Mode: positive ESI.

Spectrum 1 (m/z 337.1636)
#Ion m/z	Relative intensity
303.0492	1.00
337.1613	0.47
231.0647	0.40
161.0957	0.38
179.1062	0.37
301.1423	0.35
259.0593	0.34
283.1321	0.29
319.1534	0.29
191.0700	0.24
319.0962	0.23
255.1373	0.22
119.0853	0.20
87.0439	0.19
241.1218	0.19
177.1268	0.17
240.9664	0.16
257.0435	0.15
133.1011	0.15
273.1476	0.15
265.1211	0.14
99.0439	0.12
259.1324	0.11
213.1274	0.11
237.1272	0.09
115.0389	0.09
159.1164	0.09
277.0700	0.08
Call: Ion C18H25O6+, likely [M+H]+ of C18H24O6; structure open. Elutes at 217 s.
Peaks:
87.0439 = C4H7O2+
99.0439 = C5H7O2+
115.0389 = C5H7O3+
119.0853 = C9H11+
133.1011 = C10H13+
159.1164 = C12H15+
161.0957 = C11H13O+
177.1268 = C12H17O+
179.1062 = C11H15O2+
191.0700 = C11H11O3+
213.1274 = C15H17O+
237.1272 = C17H17O+
241.1218 = C16H17O2+ (loss of C2H8O4)
255.1373 = C17H19O2+ (loss of CH6O4)
259.1324 = C16H19O3+ (loss of C2H6O3)
265.1211 = C18H17O2+ (loss of H8O4)
273.1476 = C17H21O3+ (loss of CH2O2 + H2O)
283.1321 = C18H19O3+ (loss of 3 H2O)
301.1423 = C18H21O4+ (loss of 2 H2O)
319.1534 = C18H23O5+ (loss of H2O)
337.1613 = C18H25O6+ precursor

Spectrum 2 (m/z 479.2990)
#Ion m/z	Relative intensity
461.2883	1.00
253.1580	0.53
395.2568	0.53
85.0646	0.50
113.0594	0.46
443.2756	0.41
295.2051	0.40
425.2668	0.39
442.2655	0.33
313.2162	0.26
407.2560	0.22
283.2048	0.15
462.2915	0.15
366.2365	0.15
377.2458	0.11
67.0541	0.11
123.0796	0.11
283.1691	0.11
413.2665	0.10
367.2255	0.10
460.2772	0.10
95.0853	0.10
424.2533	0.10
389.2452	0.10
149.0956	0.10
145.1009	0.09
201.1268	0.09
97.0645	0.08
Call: Ion C27H43O7+, likely [M+H]+ of C27H42O7; structure open. Likely class: Steroids and steroid derivatives. Elutes at 221 s.
Peaks:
67.0541 = C5H7+
85.0646 = C5H9O+
95.0853 = C7H11+
97.0645 = C6H9O+
113.0594 = C6H9O2+
123.0796 = C8H11O+
145.1009 = C11H13+
149.0956 = C10H13O+
201.1268 = C14H17O+
253.1580 = C18H21O+
283.2048 = C20H27O+
313.2162 = C21H29O2+
367.2255 = C24H31O3+
377.2458 = C26H33O2+
395.2568 = C26H35O3+ (loss of CH8O4)
407.2560 = C27H35O3+ (loss of H8O4)
413.2665 = C26H37O4+ (loss of CH6O3)
425.2668 = C27H37O4+ (loss of 3 H2O)
461.2883 = C27H41O6+ (loss of H2O)

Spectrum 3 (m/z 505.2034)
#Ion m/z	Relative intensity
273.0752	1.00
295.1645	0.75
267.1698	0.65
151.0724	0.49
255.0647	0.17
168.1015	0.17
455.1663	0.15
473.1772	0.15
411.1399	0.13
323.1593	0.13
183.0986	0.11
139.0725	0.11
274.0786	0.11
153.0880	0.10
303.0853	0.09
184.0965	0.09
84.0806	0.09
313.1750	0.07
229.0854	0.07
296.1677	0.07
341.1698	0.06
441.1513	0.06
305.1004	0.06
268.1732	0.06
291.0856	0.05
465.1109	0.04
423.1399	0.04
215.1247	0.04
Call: Mass differences fit CH4O to 473.1772. Low-mass fragments fit 84.0806 C5H10N+. Elutes at 214 s.

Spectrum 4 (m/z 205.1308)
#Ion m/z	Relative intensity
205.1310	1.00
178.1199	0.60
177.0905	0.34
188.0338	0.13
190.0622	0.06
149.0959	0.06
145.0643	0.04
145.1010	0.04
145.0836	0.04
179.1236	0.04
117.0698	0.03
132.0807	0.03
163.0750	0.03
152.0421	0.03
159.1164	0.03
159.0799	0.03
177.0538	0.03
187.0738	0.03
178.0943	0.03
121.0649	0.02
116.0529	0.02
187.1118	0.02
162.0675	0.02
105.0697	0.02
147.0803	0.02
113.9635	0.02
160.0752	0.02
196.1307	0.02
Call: Ion formula probably C10H18N2NaO+. A better scan would help confirm this. Elutes at 213 s.
Peaks:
117.0698 = C9H9+ (loss of CH9N2NaO)
132.0807 = C9H10N+ (loss of CH8NNaO)
149.0959 = C10H13O+ (loss of H5N2Na)
178.1199 = C9H17NNaO+ (loss of HCN)
205.1310 = C10H18N2NaO+ precursor

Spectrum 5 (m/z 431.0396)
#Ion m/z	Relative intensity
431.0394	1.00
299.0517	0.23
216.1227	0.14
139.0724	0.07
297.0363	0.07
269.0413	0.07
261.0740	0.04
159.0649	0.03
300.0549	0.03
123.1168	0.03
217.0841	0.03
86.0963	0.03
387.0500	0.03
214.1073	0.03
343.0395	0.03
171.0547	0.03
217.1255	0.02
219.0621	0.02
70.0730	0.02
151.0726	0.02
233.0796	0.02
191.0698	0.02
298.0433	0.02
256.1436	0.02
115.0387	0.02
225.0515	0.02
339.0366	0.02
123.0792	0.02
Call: Mass differences fit CO2 to 387.0500. Low-mass fragments fit 159.0649 C7H11O4+, 123.1168 C9H15+, 115.0387 C5H7O3+, 86.0963 C5H12N+. Elutes at 219 s.

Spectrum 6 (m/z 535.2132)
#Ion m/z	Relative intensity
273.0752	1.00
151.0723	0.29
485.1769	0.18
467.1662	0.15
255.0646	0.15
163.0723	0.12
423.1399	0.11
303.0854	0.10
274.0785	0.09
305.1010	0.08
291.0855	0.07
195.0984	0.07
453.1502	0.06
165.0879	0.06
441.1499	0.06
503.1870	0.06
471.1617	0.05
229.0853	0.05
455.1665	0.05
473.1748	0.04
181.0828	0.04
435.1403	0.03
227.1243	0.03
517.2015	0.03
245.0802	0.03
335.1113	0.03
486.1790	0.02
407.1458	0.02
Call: Candidate ion formulas, none certain: C25H36NaO11+, score 0.48. Elutes at 215 s.

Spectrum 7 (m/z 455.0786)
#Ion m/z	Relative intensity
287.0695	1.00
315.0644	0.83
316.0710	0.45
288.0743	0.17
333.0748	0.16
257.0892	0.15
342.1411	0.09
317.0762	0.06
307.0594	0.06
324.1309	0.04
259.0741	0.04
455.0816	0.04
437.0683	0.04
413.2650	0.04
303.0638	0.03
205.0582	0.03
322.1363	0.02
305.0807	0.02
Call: No annotation. Elutes at 221 s.

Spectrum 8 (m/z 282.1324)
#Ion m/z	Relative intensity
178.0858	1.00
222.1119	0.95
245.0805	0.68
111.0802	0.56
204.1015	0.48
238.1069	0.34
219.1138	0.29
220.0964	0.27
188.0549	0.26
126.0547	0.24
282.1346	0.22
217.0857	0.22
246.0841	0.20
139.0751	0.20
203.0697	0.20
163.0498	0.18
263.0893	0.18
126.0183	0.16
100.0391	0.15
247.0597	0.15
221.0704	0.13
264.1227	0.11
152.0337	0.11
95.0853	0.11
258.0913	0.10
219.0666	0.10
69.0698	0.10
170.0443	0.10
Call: Reads as calcium adduct ion (CaC8H24N3O5+). Elutes at 220 s.

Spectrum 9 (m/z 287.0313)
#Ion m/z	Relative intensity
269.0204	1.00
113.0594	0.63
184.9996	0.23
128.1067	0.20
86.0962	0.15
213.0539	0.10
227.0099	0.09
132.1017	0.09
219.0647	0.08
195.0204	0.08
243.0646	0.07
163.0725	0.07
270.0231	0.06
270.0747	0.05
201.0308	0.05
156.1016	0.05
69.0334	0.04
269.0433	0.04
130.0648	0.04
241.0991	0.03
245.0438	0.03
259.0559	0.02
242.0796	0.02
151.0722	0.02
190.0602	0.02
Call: Mass differences fit H2O to 269.0204. Low-mass fragments fit 113.0594 C6H9O2+, 86.0962 C5H12N+. Elutes at 222 s.

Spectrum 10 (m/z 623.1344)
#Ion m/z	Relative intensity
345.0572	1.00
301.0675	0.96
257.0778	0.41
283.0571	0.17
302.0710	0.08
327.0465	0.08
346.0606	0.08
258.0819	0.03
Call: Ion formula probably C29H28NaO14+. This ion alone may not settle the call. Elutes at 212 s.
Peaks:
257.0778 = C13H14NaO4+
283.0571 = C14H12NaO5+
301.0675 = C14H14NaO6+
327.0465 = C15H12NaO7+
345.0572 = C15H14NaO8+

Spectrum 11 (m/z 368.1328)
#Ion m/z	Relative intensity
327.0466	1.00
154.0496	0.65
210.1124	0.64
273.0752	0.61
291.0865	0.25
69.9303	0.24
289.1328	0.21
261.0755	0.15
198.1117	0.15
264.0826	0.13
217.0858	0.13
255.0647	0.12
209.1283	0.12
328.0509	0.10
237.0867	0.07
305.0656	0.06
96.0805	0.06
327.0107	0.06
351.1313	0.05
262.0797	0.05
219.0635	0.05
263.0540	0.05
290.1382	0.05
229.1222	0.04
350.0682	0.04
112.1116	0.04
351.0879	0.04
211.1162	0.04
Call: Ion formula probably C17H22NO8+. Elutes at 214 s.
Peaks:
154.0496 = C7H8NO3+
198.1117 = C10H16NO3+
210.1124 = C11H16NO3+
217.0858 = C13H13O3+
229.1222 = C15H17O2+
255.0647 = C15H11O4+
261.0755 = C14H13O5+
263.0540 = C13H11O6+
273.0752 = C15H13O5+ (loss of C2H9NO3)
291.0865 = C15H15O6+ (loss of C2H7NO2)
305.0656 = C15H13O7+ (loss of C2H9NO)

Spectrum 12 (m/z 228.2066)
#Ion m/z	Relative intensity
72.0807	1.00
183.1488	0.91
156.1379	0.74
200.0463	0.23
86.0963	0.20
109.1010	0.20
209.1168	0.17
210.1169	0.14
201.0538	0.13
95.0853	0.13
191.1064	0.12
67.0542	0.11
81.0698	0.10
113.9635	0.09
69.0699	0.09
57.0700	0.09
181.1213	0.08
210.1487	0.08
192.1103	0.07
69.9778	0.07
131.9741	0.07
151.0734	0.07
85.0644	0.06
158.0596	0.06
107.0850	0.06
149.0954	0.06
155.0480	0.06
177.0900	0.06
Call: The ion is C12H26N3O+. A better scan would help confirm this. Elutes at 213 s.
Peaks:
57.0700 = C4H9+
67.0542 = C5H7+
69.0699 = C5H9+
72.0807 = C4H10N+
81.0698 = C6H9+
85.0644 = C5H9O+
86.0963 = C5H12N+
95.0853 = C7H11+
107.0850 = C8H11+
109.1010 = C8H13+
156.1379 = C9H18NO+ (loss of C3H8N2)
183.1488 = C10H19N2O+ (loss of C2H7N)

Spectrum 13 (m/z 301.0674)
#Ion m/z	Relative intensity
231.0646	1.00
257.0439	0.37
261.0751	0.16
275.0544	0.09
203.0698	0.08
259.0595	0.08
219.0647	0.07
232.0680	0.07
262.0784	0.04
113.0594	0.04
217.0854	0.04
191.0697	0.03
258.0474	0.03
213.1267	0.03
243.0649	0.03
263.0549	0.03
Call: Ion C14H14NaO6+, likely [M+Na]+ of C14H14O6; structure open. A better scan would help confirm this. Elutes at 214 s.
Possible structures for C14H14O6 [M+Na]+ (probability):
0.11 Alternarienonic acid, COc1cc(O)c(C(=O)O)c(C2=C(C)CC(O)C2=O)c1
0.03 COc1cc(O)c2c(c1)C(C(=O)O)=C(C)CC(O)C2=O
0.86 something else
Peaks:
203.0698 = C12H11O3+ (loss of C2H3NaO3)
219.0647 = C12H11O4+ (loss of C2H3NaO2)
231.0646 = C13H11O4+ (loss of CH3NaO2)
259.0595 = C14H11O5+ (loss of H3NaO)
261.0751 = C14H13O5+ (loss of HNaO)

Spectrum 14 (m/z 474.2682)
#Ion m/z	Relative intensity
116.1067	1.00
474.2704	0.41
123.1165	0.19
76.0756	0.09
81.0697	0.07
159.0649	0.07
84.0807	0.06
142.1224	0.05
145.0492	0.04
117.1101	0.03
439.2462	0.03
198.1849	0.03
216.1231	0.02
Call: Ion formula probably C23H40NO9+. Elutes at 218 s.
Peaks:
76.0756 = C3H10NO+
81.0697 = C6H9+
84.0807 = C5H10N+
116.1067 = C6H14NO+
123.1165 = C9H15+
142.1224 = C8H16NO+
159.0649 = C7H11O4+
474.2704 = C23H40NO9+ precursor

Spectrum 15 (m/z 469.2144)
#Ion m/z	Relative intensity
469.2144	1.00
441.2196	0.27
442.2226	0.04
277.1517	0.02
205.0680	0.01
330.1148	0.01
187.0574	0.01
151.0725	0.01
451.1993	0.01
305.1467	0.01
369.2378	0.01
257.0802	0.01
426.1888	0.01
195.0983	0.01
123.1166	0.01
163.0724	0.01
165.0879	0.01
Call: Ion formula probably C20H34N2NaO9+. Elutes at 215 s.
Peaks:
151.0725 = C7H12NaO2+
187.0574 = C6H12NaO5+
205.0680 = C6H14NaO6+
277.1517 = C13H22N2NaO3+
305.1467 = C14H22N2NaO4+
330.1148 = C12H21NNaO8+
441.2196 = C19H34N2NaO8+ (loss of CO)
469.2144 = C20H34N2NaO9+ precursor

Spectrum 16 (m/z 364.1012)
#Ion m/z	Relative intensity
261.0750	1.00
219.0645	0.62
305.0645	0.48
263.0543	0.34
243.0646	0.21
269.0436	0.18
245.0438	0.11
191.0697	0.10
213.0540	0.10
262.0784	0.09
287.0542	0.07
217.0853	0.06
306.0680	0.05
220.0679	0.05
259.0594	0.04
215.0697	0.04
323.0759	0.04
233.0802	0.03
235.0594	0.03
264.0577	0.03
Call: Ion formula probably C17H18NO8+. Elutes at 214 s.
Peaks:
191.0697 = C11H11O3+
213.0540 = C13H9O3+
215.0697 = C13H11O3+
217.0853 = C13H13O3+
219.0645 = C12H11O4+
243.0646 = C14H11O4+
245.0438 = C13H9O5+
259.0594 = C14H11O5+
261.0750 = C14H13O5+
263.0543 = C13H11O6+
269.0436 = C15H9O5+ (loss of C2H9NO3)
287.0542 = C15H11O6+ (loss of C2H7NO2)
305.0645 = C15H13O7+ (loss of C2H5NO)

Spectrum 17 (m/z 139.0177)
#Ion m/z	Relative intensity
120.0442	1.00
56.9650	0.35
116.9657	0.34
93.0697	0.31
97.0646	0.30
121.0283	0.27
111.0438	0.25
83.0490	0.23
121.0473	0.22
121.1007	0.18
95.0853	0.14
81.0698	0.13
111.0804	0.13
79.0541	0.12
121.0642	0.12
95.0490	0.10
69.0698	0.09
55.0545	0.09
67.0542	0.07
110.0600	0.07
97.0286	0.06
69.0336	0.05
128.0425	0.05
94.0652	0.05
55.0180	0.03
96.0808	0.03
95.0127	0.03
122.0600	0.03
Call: Low-mass fragments fit 55.0545 C4H7+. Elutes at 218 s.

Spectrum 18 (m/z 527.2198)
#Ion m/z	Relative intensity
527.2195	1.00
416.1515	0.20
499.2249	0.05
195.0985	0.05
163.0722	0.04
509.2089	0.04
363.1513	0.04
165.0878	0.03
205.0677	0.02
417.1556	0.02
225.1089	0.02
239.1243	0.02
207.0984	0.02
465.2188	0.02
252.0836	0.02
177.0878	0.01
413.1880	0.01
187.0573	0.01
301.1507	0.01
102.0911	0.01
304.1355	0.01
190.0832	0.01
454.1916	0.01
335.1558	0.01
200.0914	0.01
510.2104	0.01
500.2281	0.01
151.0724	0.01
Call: Mass differences fit H2O to 509.2089, CO to 499.2249. Candidate ion formulas, none certain: C22H36N2NaO11+, score 0.10. Elutes at 219 s.

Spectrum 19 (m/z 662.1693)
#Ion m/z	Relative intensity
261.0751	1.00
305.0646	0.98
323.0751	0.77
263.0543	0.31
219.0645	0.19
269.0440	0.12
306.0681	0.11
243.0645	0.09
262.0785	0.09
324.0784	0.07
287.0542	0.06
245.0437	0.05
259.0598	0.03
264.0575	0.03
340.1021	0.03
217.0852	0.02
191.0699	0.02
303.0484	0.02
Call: Ion formula probably C30H32NO16+. This ion alone may not settle the call. Elutes at 213 s.
Peaks:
219.0645 = C12H11O4+
243.0645 = C14H11O4+
245.0437 = C13H9O5+
261.0751 = C14H13O5+
263.0543 = C13H11O6+
269.0440 = C15H9O5+
287.0542 = C15H11O6+
305.0646 = C15H13O7+
323.0751 = C15H15O8+

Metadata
Sample origin: Alternaria
Acquired on: Q Exactive
Preparation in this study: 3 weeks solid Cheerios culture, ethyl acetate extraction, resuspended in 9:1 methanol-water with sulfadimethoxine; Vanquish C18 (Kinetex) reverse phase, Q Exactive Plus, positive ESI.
Extract: ethyl acetate
Material: fungal culture extract
Method: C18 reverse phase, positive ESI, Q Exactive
Time: 3 weeks
Data set: Chemical and Genetic Fungal Diversity
Repository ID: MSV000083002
